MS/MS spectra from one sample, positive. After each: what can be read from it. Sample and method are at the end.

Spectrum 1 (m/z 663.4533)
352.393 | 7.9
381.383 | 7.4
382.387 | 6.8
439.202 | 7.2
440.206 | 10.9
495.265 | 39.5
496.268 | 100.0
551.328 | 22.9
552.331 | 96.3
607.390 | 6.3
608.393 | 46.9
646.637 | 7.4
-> Composition C42H64O4P+; not identified further. Some main peaks are unassigned, so the spectrum may be mixed. tR 32.9 min.

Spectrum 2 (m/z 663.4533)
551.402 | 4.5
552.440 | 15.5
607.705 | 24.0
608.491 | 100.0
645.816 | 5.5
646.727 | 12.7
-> Composition C42H64O4P+; not identified further. This scan alone may not settle the call. Some main peaks are unassigned, so the spectrum may be mixed. tR 33.0 min.

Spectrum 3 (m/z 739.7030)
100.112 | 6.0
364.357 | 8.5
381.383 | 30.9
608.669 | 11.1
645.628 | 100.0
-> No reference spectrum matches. Ranked ion formulas (unconfirmed): C49H91N2O2+ (score 0.61, explains 87%). Assuming C49H91N2O2+: fragments: 645.628 C42H81N2O2+, 608.669 C41H86NO+, 381.383 C24H49N2O+, 364.357 C24H46NO+, 100.112 C6H14N+. tR 33.0 min.

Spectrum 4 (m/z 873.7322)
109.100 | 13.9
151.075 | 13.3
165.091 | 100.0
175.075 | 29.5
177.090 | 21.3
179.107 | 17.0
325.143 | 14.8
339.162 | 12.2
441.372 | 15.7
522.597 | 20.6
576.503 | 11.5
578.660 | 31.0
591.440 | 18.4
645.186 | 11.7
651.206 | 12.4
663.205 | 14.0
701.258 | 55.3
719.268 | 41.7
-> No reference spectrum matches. No formula scored well. Fragments with one fitting formula: 109.100 C8H13+. tR 33.0 min.

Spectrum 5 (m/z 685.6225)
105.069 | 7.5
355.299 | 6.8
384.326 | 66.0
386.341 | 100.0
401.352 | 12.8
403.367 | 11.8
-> Ion formula probably C44H81N2O3+. tR 33.0 min.
Structure candidates for C44H80N2O3 [M+H]+, most likely first: CCCCCCCCCCCCCCCCCC(=O)NCc1cccc(CNC(=O)CCCCCCCCCCC(O)CCCCCC)c1, p=0.15; CCCCCCCCCCCCCCCCCC(=O)NCc1ccc(CNC(=O)CCCCCCCCCCC(O)CCCCCC)cc1 (in silico), p=0.04; something else, p=0.81
Assigned peaks: 105.069 C8H9+; 355.299 C25H39O+; 384.326 C26H42NO+; 386.341 C26H44NO+; 401.352 C26H45N2O+; 403.367 C26H47N2O+

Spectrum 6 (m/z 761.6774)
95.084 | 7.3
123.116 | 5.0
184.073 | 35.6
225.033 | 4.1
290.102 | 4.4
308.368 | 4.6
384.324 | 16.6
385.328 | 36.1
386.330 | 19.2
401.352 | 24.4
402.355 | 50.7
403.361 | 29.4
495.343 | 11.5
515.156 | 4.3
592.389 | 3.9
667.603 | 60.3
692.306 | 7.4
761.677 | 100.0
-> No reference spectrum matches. No formula scored well. Fragments with one fitting formula: 123.116 C9H15+, 95.084 C7H11+. tR 33.0 min.

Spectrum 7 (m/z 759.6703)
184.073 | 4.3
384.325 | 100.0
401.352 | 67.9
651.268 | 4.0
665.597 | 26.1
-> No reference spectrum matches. Ranked ion formulas (unconfirmed): C44H92N2O5P+ (score 0.13, explains 64%). tR 33.1 min.

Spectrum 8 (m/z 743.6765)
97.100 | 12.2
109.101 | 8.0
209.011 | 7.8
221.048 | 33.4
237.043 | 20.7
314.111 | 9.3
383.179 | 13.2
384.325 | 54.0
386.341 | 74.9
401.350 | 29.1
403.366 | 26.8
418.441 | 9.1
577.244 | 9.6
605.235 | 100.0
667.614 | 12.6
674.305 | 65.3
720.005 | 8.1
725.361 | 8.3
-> Ion formula probably C49H88N2NaO+. This scan alone may not settle the call. tR 33.1 min.

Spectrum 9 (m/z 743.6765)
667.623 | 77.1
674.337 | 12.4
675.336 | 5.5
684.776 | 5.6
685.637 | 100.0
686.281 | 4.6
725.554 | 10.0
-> Composition C49H88N2NaO+; not identified further. This scan alone may not settle the call. tR 33.1 min.

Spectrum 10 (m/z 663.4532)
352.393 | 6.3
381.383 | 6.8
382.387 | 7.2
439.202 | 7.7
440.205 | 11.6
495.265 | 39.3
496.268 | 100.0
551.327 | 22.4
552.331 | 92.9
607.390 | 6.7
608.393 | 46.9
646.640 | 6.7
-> Composition C42H64O4P+; not identified further. Some main peaks are unassigned, so the spectrum may be mixed. tR 33.1 min.

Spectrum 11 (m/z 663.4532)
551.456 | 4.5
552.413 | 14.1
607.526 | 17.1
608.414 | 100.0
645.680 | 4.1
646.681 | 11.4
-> Likely Tris(2,4-di-tert-butylphenyl)phosphate, CC(C)(C)c1ccc(OP(=O)(Oc2ccc(C(C)(C)C)cc2C(C)(C)C)Oc2ccc(C(C)(C)C)cc2C(C)(C)C)c(C(C)(C)C)c1 (C42H63O4P, [M+H]+). Class: Organic phosphoric acids and derivatives. This scan alone may not settle the call. tR 33.1 min.
Structure candidates for C42H63O4P [M+H]+, most likely first: Tris(2,4-di-tert-butylphenyl)phosphate, CC(C)(C)c1ccc(OP(=O)(Oc2ccc(C(C)(C)C)cc2C(C)(C)C)Oc2ccc(C(C)(C)C)cc2C(C)(C)C)c(C(C)(C)C)c1, p=0.77; something else, p=0.23

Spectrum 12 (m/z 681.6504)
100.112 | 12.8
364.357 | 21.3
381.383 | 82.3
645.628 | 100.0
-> Tentatively CCCCCCC(O)CCCCCCCCCCC(=O)NCCCCCCNC(=O)CCCCCCCCCCC(O)CCCCCC or a related isomer (C42H84N2O4, [M+H]+). Class: Fatty Acyls. tR 33.2 min.
Structure candidates for C42H84N2O4 [M+H]+, most likely first: CCCCCCC(O)CCCCCCCCCCC(=O)NCCCCCCNC(=O)CCCCCCCCCCC(O)CCCCCC, p=0.58; something else, p=0.42
Assigned peaks: 100.112 C6H14N+; 364.357 C24H46NO+; 381.383 C24H49N2O+; 645.628 C42H81N2O2+

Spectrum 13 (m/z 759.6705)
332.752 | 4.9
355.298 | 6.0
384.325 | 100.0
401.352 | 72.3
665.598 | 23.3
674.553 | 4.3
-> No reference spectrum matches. Ranked ion formulas (unconfirmed): C44H92N2O5P+ (score 0.15, explains 60%); C51H87N2O2+ (score 0.12, explains 60%). tR 33.2 min.

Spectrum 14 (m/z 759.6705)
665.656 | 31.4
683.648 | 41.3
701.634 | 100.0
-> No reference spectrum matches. Ranked ion formulas (unconfirmed): C51H87N2O2+ (score 0.35, explains 85%). tR 33.2 min.

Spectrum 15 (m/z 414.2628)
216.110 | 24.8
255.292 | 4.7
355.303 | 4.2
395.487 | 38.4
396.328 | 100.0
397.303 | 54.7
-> Composition C25H36NO4+; not identified further. This scan alone may not settle the call. Some main peaks are unassigned, so the spectrum may be mixed. tR 33.2 min.

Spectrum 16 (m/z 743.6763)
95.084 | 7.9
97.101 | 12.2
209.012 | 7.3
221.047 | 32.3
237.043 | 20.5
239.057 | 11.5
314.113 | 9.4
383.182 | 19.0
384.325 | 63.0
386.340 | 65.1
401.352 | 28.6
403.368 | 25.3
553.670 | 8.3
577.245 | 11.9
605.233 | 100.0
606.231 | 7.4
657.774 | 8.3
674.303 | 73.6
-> Composition C49H88N2NaO+; not identified further. This scan alone may not settle the call. tR 33.3 min.

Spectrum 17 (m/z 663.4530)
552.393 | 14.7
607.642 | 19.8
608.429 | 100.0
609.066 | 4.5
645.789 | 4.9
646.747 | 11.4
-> Composition C42H64O4P+; not identified further. This scan alone may not settle the call. Some main peaks are unassigned, so the spectrum may be mixed. tR 33.3 min.

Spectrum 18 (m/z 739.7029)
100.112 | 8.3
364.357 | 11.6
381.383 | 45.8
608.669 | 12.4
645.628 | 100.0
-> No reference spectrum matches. Ranked ion formulas (unconfirmed): C49H91N2O2+ (score 0.63, explains 89%). Assuming C49H91N2O2+: fragments: 645.628 C42H81N2O2+, 608.669 C41H86NO+, 381.383 C24H49N2O+, 364.357 C24H46NO+, 100.112 C6H14N+. tR 33.3 min.

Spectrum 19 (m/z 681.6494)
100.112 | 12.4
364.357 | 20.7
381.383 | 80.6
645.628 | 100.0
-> Tentatively CCCCCCC(O)CCCCCCCCCCC(=O)NCCCCCCNC(=O)CCCCCCCCCCC(O)CCCCCC or a related isomer (C42H84N2O4, [M+H]+). Class: Fatty Acyls. tR 33.3 min.
Structure candidates for C42H84N2O4 [M+H]+, most likely first: CCCCCCC(O)CCCCCCCCCCC(=O)NCCCCCCNC(=O)CCCCCCCCCCC(O)CCCCCC, p=0.58; something else, p=0.42
Assigned peaks: 100.112 C6H14N+; 364.357 C24H46NO+; 381.383 C24H49N2O+; 645.628 C42H81N2O2+

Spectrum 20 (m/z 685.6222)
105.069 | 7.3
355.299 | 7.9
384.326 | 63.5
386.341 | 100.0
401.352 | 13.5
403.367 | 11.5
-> Ion formula probably C44H81N2O3+. tR 33.3 min.
Structure candidates for C44H80N2O3 [M+H]+, most likely first: CCCCCCCCCCCCCCCCCC(=O)NCc1cccc(CNC(=O)CCCCCCCCCCC(O)CCCCCC)c1, p=0.15; CCCCCCCCCCCCCCCCCC(=O)NCc1ccc(CNC(=O)CCCCCCCCCCC(O)CCCCCC)cc1 (in silico), p=0.04; something else, p=0.81
Assigned peaks: 105.069 C8H9+; 355.299 C25H39O+; 384.326 C26H42NO+; 386.341 C26H44NO+; 401.352 C26H45N2O+; 403.367 C26H47N2O+

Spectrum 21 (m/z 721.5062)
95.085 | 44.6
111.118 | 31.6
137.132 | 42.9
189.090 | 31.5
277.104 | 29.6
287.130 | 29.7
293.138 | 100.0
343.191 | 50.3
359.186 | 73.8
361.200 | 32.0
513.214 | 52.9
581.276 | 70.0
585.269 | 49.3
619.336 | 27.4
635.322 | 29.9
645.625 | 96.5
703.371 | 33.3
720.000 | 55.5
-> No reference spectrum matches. No formula scored well. Fragments with one fitting formula: 137.132 C10H17+, 95.085 C7H11+. tR 33.4 min.

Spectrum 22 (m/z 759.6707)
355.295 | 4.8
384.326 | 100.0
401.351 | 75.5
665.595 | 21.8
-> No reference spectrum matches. Ranked ion formulas (unconfirmed): C44H92N2O5P+ (score 0.14, explains 76%). tR 33.4 min.

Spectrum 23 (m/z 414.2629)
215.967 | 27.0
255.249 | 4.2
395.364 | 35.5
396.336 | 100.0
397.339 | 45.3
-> Composition C25H36NO4+; not identified further. This scan alone may not settle the call. Some main peaks are unassigned, so the spectrum may be mixed. tR 33.4 min.

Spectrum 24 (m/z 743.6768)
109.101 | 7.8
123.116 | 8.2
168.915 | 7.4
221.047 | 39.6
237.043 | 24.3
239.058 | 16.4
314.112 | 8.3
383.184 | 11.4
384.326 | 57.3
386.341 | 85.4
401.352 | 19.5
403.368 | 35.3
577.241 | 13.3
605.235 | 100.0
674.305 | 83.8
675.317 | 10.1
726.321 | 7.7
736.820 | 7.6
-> Ion formula probably C49H88N2NaO+. This scan alone may not settle the call. tR 33.5 min.

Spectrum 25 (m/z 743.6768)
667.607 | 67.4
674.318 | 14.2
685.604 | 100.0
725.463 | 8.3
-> Ion formula probably C49H88N2NaO+. This scan alone may not settle the call. tR 33.5 min.

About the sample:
Source given for the study: soil microbial community
Acquired on: LTQ Orbitrap Velos Pro
Preparation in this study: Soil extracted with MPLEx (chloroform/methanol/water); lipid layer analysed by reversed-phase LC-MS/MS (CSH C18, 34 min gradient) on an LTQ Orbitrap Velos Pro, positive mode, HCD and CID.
Sample metadata: treatment: dry soil, no rewetting; time: 0 min after wet-up; material: arid grassland soil; method: LC-MS/MS positive mode, reversed-phase lipidomics
Study: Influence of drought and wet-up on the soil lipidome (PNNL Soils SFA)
Keywords: soil lipidomics, drought, wet-up
